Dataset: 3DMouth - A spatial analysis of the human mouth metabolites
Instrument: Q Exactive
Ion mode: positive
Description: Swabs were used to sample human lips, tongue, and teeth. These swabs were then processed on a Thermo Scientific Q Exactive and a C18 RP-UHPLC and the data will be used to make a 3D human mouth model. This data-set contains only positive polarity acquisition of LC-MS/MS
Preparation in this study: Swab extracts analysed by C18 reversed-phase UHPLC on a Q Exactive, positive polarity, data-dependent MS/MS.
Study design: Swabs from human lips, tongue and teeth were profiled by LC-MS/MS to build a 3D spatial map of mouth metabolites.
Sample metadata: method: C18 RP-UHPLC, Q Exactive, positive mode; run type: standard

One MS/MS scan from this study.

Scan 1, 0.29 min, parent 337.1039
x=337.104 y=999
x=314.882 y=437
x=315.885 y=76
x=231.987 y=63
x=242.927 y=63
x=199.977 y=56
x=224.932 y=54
Tentative composition C18H18NaO5+. This ion alone may not settle the call.
